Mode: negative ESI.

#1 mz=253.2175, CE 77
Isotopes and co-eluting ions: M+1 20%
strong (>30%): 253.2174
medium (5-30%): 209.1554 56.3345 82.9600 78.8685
Ion formula C16H29O2-; adduct and structure open. A better scan would help confirm this. Retention 19.1 min.

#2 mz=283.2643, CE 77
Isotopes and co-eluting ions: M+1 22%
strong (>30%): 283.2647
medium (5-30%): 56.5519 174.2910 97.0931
Ion formula C18H35O2-; adduct and structure open. A better scan would help confirm this. Retention 19.1 min.

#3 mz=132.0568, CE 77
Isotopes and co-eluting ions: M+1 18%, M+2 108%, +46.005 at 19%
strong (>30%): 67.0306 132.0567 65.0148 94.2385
C7H6N3-; most likely C7H7N3 as [M-H]-. No structure assigned. (p = 0.94). Retention 19.1 min.
Fragment ions: 65.0148 C3HN2- loss of C4H5N; 67.0306 C3H3N2- loss of C4H3N; 132.0567 precursor

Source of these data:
Species: Escherichia coli
Mass spectrometer: Thermo Orbitrap Exploris 240
Preparation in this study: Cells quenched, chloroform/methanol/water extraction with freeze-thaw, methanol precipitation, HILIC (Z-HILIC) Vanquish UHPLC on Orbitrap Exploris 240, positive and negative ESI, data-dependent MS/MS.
Sample: time: 2 h; strain: clinical isolate; material: bacterial cell pellet; dose: 4x MIC
Dataset: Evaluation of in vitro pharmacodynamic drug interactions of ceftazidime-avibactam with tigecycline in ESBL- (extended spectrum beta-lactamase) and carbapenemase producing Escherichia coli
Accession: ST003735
